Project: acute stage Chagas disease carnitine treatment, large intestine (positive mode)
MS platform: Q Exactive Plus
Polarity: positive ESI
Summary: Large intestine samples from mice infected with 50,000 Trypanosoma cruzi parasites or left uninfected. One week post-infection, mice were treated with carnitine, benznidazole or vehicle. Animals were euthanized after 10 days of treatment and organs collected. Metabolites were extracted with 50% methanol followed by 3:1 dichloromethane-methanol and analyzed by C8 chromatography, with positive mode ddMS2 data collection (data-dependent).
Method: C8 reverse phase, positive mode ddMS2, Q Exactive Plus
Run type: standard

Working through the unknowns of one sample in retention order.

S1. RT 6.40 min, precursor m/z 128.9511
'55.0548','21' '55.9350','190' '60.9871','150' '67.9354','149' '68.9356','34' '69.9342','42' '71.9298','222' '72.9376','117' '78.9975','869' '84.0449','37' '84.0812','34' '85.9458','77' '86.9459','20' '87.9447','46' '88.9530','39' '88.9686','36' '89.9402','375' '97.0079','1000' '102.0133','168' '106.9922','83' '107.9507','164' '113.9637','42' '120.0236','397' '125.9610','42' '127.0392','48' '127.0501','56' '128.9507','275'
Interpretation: Ion formula probably C2H3Cl2O2+. This scan alone may not settle the call. Some main peaks are unassigned, so the spectrum may be mixed.

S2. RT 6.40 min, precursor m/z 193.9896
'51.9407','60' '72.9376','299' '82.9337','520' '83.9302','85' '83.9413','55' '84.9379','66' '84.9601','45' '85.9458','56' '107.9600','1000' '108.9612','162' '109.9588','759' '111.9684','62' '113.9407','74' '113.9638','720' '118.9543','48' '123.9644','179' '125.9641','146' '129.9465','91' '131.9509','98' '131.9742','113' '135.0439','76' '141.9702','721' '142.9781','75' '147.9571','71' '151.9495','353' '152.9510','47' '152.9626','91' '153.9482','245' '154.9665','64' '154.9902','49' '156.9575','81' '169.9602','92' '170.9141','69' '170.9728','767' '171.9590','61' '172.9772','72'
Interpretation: Likely inorganic or metal-containing ion. (p = 0.80)

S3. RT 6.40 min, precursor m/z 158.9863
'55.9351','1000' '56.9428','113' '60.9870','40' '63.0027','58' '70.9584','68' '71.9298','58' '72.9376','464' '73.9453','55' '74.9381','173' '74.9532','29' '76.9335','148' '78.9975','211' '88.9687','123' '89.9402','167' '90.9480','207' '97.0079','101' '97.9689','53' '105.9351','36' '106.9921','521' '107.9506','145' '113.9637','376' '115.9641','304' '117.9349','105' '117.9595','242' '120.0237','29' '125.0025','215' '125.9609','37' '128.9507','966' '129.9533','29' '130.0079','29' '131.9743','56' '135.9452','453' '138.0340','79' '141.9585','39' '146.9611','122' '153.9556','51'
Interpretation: Likely inorganic or metal-containing ion. (p = 0.80)

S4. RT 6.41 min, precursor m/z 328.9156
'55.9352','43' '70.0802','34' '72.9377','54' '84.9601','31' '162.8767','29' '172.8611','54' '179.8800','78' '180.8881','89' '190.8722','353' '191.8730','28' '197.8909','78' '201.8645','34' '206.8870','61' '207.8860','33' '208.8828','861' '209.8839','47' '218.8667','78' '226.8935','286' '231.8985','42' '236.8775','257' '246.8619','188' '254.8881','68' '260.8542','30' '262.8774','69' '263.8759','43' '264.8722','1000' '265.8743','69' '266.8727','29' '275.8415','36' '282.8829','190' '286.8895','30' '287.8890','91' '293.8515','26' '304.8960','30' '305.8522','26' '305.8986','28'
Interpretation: Likely inorganic or metal-containing ion. (p = 0.80)

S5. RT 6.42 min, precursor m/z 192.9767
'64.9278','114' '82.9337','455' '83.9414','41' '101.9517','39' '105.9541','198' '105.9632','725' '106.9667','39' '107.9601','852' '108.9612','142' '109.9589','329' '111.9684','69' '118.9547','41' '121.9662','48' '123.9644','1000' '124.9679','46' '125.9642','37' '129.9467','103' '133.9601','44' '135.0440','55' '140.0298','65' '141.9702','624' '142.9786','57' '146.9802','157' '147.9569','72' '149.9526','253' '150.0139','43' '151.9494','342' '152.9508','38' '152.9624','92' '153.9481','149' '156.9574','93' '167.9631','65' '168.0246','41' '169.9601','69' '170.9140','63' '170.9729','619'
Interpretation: Likely inorganic or metal-containing ion. (p = 0.80)

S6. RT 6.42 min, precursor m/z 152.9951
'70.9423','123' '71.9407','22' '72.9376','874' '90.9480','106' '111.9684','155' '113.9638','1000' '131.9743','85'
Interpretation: Likely inorganic or metal-containing ion. (p = 0.80)

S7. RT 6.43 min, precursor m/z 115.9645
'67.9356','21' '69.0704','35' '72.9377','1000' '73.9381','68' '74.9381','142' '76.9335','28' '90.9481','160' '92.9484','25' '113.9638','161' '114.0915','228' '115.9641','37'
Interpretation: Likely inorganic or metal-containing ion. (p = 0.80)

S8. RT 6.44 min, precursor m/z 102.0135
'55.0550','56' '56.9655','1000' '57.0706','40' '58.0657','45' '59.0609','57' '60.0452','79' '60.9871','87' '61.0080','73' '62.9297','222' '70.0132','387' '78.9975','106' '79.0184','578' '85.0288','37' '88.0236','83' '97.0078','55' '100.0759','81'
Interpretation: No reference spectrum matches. No confident formula.

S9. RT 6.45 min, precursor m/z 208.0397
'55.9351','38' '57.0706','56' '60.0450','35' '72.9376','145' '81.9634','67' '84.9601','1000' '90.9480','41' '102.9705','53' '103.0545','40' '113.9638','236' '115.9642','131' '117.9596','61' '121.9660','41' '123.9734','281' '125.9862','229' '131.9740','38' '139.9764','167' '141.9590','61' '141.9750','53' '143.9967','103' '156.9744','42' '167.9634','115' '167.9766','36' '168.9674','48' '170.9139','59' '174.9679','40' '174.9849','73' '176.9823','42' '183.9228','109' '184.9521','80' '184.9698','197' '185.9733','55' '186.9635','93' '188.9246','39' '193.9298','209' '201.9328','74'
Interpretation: Likely inorganic or metal-containing ion. (p = 0.80)

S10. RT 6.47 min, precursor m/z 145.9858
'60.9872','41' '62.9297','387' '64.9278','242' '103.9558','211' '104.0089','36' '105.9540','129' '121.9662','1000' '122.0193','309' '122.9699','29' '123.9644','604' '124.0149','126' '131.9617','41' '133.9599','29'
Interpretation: Likely inorganic or metal-containing ion. (p = 0.80)

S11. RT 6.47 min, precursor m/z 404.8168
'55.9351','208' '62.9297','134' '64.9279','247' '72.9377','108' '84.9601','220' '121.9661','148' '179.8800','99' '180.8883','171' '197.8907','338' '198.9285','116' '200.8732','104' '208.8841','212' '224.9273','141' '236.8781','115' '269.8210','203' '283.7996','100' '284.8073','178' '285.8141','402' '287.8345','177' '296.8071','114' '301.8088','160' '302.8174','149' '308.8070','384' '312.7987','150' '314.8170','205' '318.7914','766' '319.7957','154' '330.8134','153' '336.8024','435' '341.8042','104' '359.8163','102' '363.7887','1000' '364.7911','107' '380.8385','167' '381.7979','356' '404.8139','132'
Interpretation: Likely inorganic or metal-containing ion. (p = 0.80)

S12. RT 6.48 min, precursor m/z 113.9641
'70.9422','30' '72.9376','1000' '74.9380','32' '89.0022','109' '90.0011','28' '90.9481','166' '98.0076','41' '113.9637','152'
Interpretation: Likely inorganic or metal-containing ion. (p = 0.80)

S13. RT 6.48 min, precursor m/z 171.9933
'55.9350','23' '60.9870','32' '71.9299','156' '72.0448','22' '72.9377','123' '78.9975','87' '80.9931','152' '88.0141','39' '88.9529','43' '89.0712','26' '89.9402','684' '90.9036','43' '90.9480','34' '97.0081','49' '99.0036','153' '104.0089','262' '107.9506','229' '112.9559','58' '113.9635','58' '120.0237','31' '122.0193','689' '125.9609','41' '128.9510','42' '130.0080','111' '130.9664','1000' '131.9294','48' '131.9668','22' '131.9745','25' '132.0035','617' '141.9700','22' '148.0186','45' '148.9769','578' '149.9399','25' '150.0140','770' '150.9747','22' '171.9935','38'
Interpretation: Likely inorganic or metal-containing ion. This scan alone may not settle the call. (p = 0.78)

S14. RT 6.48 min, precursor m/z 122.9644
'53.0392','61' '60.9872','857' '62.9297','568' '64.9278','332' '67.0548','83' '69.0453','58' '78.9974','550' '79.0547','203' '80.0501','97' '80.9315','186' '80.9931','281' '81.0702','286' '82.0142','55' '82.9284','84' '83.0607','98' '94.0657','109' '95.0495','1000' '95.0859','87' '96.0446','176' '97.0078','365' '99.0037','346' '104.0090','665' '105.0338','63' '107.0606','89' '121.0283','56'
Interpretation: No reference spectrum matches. No confident formula.

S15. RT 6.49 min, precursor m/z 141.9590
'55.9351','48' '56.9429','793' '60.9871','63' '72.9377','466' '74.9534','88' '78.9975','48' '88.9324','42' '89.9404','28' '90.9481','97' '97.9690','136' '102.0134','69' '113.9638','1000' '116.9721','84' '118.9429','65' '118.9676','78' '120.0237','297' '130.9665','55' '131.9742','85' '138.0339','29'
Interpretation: Likely inorganic or metal-containing ion. (p = 0.80)
